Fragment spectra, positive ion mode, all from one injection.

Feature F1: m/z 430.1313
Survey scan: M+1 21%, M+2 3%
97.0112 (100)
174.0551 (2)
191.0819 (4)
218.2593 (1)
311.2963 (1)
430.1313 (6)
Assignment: Tentative formulas, best first: C14H28N3O8S2+ 0.09. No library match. Observed at 295 s.

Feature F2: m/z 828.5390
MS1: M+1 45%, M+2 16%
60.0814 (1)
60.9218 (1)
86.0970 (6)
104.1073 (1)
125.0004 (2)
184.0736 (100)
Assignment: Ion formula probably C44H79NO11P+. Observed at 280 s.
Assigned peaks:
  184.0736 C5H15NO4P+
  86.0970 C5H12N+

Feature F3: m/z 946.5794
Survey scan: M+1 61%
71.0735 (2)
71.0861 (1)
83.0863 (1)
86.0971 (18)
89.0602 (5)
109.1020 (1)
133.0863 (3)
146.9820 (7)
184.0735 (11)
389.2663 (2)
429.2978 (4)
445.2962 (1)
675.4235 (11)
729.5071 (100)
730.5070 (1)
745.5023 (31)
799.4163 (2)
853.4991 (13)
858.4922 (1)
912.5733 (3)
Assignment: Low-mass fragments fit 89.0602 C4H9O2+, 86.0971 C5H12N+. Formula: undetermined. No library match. Observed at 318 s.

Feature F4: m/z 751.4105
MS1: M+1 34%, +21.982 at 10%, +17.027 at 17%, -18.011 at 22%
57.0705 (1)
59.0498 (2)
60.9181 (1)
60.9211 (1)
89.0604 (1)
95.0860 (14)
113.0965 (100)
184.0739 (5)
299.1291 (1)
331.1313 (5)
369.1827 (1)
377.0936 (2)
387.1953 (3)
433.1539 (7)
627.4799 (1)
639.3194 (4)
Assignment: Low-mass fragments fit 113.0965 C7H13O+, 95.0860 C7H11+. Formula: undetermined. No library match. Observed at 323 s.

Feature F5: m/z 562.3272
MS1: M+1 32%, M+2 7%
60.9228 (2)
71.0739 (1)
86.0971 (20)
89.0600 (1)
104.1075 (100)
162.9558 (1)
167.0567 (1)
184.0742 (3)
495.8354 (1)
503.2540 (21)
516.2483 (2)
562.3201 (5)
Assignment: A weak lead: LPC 18:0, C26H54NO7P, [M+K]+. Observed at 279 s.
Assigned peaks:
  503.2540 C23H45KO7P+ loss of C3H9N
  104.1075 C5H14NO+
  86.0971 C5H12N+

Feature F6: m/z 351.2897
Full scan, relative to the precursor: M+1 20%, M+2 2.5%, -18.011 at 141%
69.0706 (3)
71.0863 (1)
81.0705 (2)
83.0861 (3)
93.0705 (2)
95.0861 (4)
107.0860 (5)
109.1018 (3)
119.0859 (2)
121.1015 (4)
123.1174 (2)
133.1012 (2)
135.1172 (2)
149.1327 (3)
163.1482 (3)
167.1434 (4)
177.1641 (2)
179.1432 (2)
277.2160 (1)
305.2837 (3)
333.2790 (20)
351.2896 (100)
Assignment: [M+H]+ of C22H38O3; a weak lead is 3,4-Dimethyl-5-pentyl-2-furanundecanoic acid, CCCCCc1oc(CCCCCCCCCCC(=O)O)c(C)c1C or something close to it. Observed at 299 s.
Candidates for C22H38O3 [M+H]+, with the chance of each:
  37% 3,4-Dimethyl-5-pentyl-2-furanundecanoic acid, CCCCCc1oc(CCCCCCCCCCC(=O)O)c(C)c1C
  63% something else
Assigned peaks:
  351.2896 C22H39O3+ (precursor)
  333.2790 C22H37O2+ loss of H2O
  179.1432 C12H19O+ loss of C10H20O2
  177.1641 C13H21+ loss of C9H18O3
  167.1434 C11H19O+ loss of C11H20O2
  163.1482 C12H19+ loss of C10H20O3
  149.1327 C11H17+
  135.1172 C10H15+
  133.1012 C10H13+
  123.1174 C9H15+
  121.1015 C9H13+
  119.0859 C9H11+
  109.1018 C8H13+
  107.0860 C8H11+
  95.0861 C7H11+
  93.0705 C7H9+
  83.0861 C6H11+
  81.0705 C6H9+
  71.0863 C5H11+
  69.0706 C5H9+

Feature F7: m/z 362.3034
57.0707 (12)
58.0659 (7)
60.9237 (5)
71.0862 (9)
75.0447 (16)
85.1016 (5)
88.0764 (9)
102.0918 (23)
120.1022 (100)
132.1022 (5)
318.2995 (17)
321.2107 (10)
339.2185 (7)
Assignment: Low-mass fragments fit 120.1022 C5H14NO2+, 102.0918 C5H12NO+, 88.0764 C4H10NO+, 85.1016 C6H13+, 75.0447 C3H7O2+, 71.0862 C5H11+, 58.0659 C3H8N+, 57.0707 C4H9+. Formula: undetermined. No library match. The spectrum may be mixed. Observed at 291 s.

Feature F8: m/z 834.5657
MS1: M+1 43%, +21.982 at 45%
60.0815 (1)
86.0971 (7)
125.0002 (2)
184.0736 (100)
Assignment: Ion formula probably C47H81NO9P+. Observed at 309 s.
Assigned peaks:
  184.0736 C5H15NO4P+
  86.0971 C5H12N+

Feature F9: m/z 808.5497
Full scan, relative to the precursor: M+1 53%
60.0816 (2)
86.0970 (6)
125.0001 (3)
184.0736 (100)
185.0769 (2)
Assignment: Ion formula probably C45H79NO9P+. Observed at 302 s.
Assigned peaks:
  184.0736 C5H15NO4P+
  86.0970 C5H12N+

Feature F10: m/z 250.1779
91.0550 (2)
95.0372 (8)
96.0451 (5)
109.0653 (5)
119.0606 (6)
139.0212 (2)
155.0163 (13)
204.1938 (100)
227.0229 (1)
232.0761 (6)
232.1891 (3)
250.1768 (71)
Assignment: The ion is C13H25NNaO2+. Another ion of the same compound would help confirm this. The spectrum may be mixed. Observed at 302 s.

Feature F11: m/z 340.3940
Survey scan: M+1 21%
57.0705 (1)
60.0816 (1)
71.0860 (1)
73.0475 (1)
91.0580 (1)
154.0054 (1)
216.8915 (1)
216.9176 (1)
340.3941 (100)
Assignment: Ion formula probably C23H50N+. Observed at 318 s.

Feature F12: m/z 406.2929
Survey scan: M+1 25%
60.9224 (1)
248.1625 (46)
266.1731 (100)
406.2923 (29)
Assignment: Ion formula probably C22H41NNaO4+. Observed at 291 s.
Assigned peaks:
  406.2923 C22H41NNaO4+ (precursor)
  266.1731 C13H25NNaO3+ loss of C9H16O
  248.1625 C13H23NNaO2+ loss of C9H18O2

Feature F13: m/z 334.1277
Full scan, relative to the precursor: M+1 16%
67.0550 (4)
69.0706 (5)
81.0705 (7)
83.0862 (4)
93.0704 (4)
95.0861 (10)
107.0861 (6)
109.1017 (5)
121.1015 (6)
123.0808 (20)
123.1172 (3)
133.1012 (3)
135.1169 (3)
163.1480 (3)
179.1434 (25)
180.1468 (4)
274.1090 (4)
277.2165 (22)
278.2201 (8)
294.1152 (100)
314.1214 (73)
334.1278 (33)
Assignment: Precursor loses HF to 314.1214. Low-mass fragments fit 123.0808 C8H11O+, 121.1015 C9H13+, 109.1017 C8H13+, 107.0861 C8H11+, 95.0861 C7H11+, 81.0705 C6H9+, 69.0706 C5H9+. Formula: undetermined. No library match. Observed at 300 s.

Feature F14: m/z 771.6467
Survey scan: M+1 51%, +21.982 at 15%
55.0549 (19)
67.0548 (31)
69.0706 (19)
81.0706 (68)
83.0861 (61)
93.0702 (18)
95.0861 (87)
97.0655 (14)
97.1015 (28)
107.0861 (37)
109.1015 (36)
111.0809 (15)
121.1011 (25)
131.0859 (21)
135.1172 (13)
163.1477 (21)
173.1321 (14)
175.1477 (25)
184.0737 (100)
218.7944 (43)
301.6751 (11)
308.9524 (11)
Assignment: Low-mass fragments fit 135.1172 C10H15+, 131.0859 C10H11+, 121.1011 C9H13+, 111.0809 C7H11O+, 109.1015 C8H13+, 107.0861 C8H11+, 97.1015 C7H13+, 97.0655 C6H9O+, 95.0861 C7H11+, 93.0702 C7H9+, 83.0861 C6H11+, 81.0706 C6H9+, 69.0706 C5H9+, 67.0548 C5H7+, 55.0549 C4H7+. Formula: undetermined. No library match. Observed at 303 s.

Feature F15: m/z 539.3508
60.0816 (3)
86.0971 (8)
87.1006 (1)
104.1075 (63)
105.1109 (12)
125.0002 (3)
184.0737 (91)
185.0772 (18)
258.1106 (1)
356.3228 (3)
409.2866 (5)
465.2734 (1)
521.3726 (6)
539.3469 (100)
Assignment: Low-mass fragments fit 104.1075 C5H14NO+, 86.0971 C5H12N+. Commonly read as 104.1075 (choline), though other structures fit. Formula: undetermined. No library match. The spectrum may be mixed. Observed at 325 s.

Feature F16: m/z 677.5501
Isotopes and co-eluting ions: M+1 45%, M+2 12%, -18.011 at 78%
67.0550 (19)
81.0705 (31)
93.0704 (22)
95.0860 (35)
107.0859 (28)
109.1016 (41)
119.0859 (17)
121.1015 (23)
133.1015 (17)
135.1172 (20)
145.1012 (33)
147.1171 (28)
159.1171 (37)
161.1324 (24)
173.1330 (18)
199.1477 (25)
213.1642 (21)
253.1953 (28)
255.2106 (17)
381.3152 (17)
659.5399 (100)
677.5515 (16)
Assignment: Precursor loses H2O to 659.5399. Low-mass fragments fit 173.1330 C13H17+, 159.1171 C12H15+, 147.1171 C11H15+, 145.1012 C11H13+, 135.1172 C10H15+, 133.1015 C10H13+, 121.1015 C9H13+, 119.0859 C9H11+, 109.1016 C8H13+, 107.0859 C8H11+, 95.0860 C7H11+, 93.0704 C7H9+, 81.0705 C6H9+, 67.0550 C5H7+. Tentative formulas, best first: C43H74NaO4+ 0.09. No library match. Observed at 284 s.

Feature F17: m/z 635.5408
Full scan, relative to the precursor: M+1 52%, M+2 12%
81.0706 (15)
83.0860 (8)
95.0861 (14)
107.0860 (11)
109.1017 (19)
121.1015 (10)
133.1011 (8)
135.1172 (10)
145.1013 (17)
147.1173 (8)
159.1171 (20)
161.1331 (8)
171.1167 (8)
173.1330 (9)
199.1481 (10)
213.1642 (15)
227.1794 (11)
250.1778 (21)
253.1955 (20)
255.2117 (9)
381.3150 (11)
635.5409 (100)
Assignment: Low-mass fragments fit 173.1330 C13H17+, 161.1331 C12H17+, 159.1171 C12H15+, 147.1173 C11H15+, 145.1013 C11H13+, 135.1172 C10H15+, 133.1011 C10H13+, 121.1015 C9H13+, 109.1017 C8H13+, 107.0860 C8H11+, 95.0861 C7H11+, 83.0860 C6H11+, 81.0706 C6H9+. Formula: undetermined. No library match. Observed at 317 s.

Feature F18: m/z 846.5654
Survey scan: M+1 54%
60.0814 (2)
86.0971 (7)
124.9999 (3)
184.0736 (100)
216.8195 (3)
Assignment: A weak lead: PC 40:7;O2, C48H82NO10P, [M+H-H2O]+. Observed at 302 s.
Assigned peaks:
  184.0736 C5H15NO4P+
  86.0971 C5H12N+

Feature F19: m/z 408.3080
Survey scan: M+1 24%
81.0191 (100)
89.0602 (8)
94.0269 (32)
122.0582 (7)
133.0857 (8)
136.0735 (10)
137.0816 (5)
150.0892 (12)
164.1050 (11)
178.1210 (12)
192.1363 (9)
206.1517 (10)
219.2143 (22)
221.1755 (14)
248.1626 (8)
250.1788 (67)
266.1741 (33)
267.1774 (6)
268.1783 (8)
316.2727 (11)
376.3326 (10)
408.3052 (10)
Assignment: Low-mass fragments fit 137.0816 C5H13O4+, 89.0602 C4H9O2+. Formula: undetermined. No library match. Observed at 283 s.

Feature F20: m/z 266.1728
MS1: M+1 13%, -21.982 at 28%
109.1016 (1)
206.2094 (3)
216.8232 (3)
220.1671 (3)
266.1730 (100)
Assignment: Ion formula probably C13H25NNaO3+. A better scan would help confirm this. Observed at 289 s.

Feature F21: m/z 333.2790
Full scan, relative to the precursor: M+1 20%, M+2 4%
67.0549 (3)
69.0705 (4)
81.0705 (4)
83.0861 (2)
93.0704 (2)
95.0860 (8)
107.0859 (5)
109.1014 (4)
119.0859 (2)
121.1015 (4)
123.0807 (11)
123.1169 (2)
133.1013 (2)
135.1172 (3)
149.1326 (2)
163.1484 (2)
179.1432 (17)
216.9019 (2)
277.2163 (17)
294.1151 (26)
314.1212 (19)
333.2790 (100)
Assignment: The ion is C22H37O2+. Observed at 295 s.
Candidates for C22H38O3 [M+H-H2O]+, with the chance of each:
  30% 3,4-Dimethyl-5-pentyl-2-furanundecanoic acid, CCCCCc1oc(CCCCCCCCCCC(=O)O)c(C)c1C
  70% something else
Assigned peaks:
  333.2790 C22H37O2+ (precursor)
  277.2163 C18H29O2+ loss of C4H8
  179.1432 C12H19O+ loss of C10H18O
  163.1484 C12H19+ loss of C10H18O2
  149.1326 C11H17+ loss of C11H20O2
  135.1172 C10H15+ loss of C12H22O2
  133.1013 C10H13+
  123.1169 C9H15+
  123.0807 C8H11O+
  121.1015 C9H13+
  119.0859 C9H11+
  109.1014 C8H13+
  107.0859 C8H11+
  95.0860 C7H11+
  93.0704 C7H9+
  83.0861 C6H11+
  81.0705 C6H9+
  69.0705 C5H9+
  67.0549 C5H7+

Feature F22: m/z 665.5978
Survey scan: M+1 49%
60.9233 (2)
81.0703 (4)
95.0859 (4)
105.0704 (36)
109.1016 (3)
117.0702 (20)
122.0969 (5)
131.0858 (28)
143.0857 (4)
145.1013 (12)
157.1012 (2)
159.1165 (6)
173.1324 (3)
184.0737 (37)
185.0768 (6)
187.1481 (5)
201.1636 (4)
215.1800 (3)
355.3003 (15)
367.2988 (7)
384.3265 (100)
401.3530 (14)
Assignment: Low-mass fragments fit 145.1013 C11H13+, 131.0858 C10H11+, 117.0702 C9H9+, 105.0704 C8H9+. Formula: undetermined. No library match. Observed at 279 s.

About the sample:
Organism: Danio rerio
MS platform: Thermo Q Exactive HF-X Orbitrap
Sample metadata: genotype: wild type; material: muscle; method: reversed phase C18, positive/negative switching, lipidomics; time: 4 weeks; chromatography: Reversed phase; ACQUITY UPLC BEH C18 (100 x 2.1mm,1.7um)
Data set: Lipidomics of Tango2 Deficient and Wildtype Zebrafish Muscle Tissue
